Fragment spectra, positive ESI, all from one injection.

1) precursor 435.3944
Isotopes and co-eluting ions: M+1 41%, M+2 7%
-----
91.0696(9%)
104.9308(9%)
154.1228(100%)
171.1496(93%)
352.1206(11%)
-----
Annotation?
Tentative composition C27H51N2O2+. Elutes at 2.4 min. Collision energy 25.
Peak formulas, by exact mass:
  154.1228 C9H16NO+
  171.1496 C9H19N2O+

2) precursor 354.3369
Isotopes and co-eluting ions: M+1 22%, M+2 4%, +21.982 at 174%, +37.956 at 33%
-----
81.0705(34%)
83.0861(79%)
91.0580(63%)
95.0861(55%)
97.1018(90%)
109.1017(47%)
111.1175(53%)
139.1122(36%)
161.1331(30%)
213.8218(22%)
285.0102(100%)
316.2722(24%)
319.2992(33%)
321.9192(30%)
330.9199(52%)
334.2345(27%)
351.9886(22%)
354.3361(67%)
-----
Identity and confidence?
Small ions: 139.1122 C9H15O+, 111.1175 C8H15+, 109.1017 C8H13+, 97.1018 C7H13+, 95.0861 C7H11+, 83.0861 C6H11+, 81.0705 C6H9+. Formula: undetermined. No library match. Elutes at 2.6 min. Collision energy 25.

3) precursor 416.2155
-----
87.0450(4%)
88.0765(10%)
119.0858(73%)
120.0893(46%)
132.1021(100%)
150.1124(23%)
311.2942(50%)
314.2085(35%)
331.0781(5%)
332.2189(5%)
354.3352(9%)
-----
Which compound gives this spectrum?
Tentative composition C24H31O6+. The selected precursor is its M+1 isotope peak. The spectrum may be mixed. Elutes at 2.8 min. Collision energy 25.

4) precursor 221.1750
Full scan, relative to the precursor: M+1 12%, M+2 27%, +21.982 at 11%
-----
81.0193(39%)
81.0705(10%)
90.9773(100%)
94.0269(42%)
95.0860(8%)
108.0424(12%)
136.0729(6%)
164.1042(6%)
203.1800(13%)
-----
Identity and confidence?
Formula: undetermined. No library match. Elutes at 2.8 min. Collision energy 25.

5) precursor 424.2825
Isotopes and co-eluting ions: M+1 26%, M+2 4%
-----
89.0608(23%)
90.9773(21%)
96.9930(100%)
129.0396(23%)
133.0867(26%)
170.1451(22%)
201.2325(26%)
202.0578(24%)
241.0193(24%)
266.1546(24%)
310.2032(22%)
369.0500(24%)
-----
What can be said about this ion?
Small ions: 133.0867 C6H13O3+. Commonly read as 133.0867 (polyethylene glycol unit), though other structures fit. Formula candidates: C20H43NO6P+, score 0.26. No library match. Elutes at 2.9 min. Collision energy 25.

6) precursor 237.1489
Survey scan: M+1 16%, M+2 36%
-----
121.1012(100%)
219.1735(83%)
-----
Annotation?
Tentative composition C14H21O3+. A better scan would help confirm this. Elutes at 2.9 min. Collision energy 25.
Peak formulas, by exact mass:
  121.1012 C9H13+

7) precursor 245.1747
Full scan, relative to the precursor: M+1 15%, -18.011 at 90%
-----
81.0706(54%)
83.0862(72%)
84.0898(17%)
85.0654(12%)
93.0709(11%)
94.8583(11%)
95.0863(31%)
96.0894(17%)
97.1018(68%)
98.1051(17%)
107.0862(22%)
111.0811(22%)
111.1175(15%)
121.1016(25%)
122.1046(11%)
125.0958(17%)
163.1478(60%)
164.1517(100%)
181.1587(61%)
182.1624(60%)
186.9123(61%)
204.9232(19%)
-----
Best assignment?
Likely formula C13H24O4 ([M+H]+, ion C13H25O4+). Elutes at 3.2 min. Collision energy 25.
Peak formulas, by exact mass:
  81.0706 C6H9+
  83.0862 C6H11+
  85.0654 C5H9O+
  93.0709 C7H9+
  95.0863 C7H11+
  97.1018 C7H13+
  107.0862 C8H11+
  111.0811 C7H11O+
  111.1175 C8H15+
  121.1016 C9H13+
  125.0958 C8H13O+
  181.1587 C12H21O+

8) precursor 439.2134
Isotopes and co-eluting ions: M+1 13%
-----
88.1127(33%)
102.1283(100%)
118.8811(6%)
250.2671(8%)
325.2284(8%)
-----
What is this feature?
Small ions: 102.1283 C6H16N+, 88.1127 C5H14N+. Formula: undetermined. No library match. Elutes at 3.8 min. Collision energy 25.

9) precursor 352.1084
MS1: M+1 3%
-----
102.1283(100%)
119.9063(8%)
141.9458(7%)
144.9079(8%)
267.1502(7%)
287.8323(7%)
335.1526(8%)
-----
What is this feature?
Small ions: 102.1283 C6H16N+. Formula candidates: C9H22NO13+, score 0.20. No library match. Elutes at 3.8 min. Collision energy 25.

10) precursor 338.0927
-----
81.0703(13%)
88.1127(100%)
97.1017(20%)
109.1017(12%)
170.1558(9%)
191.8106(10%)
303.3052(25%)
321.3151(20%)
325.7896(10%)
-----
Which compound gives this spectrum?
Small ions: 109.1017 C8H13+, 97.1017 C7H13+, 88.1127 C5H14N+, 81.0703 C6H9+. Formula: undetermined. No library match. The spectrum may be mixed. Elutes at 3.8 min. Collision energy 25.

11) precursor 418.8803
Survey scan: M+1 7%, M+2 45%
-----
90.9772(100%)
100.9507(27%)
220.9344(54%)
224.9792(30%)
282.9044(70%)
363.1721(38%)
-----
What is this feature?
Likely inorganic or metal-containing ion. Elutes at 3.9 min. Collision energy 25.

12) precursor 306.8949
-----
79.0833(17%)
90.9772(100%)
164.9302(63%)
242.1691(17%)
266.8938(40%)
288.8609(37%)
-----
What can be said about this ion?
Likely inorganic or metal-containing ion. The spectrum may be mixed. Elutes at 3.9 min. Collision energy 25.

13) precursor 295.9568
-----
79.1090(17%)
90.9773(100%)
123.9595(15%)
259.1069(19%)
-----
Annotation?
Likely inorganic or metal-containing ion. Elutes at 3.9 min. Collision energy 25.

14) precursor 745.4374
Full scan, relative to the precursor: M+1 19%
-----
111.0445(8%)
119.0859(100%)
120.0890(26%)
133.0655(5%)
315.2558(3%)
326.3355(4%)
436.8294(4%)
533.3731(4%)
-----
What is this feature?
Small ions: 119.0859 C9H11+, 111.0445 C6H7O2+. Formula: undetermined. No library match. Elutes at 4.2 min. Collision energy 25.

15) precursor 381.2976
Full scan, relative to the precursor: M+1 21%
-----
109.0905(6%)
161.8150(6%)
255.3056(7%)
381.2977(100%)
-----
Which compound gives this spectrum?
Tentative composition C21H42NaO4+. Elutes at 4.2 min. Collision energy 25.

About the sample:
Acquired on: Thermo Q Exactive Orbitrap
Run type: pooled QC
Method: positive ion mode
This injection: chromatography: Reversed phase; ACQUITY UPLC CSH C18 (150 x 2.1mm,1.7um); sample source: Renal cancer cells (RCC4) Factor Value[Ion
Dataset: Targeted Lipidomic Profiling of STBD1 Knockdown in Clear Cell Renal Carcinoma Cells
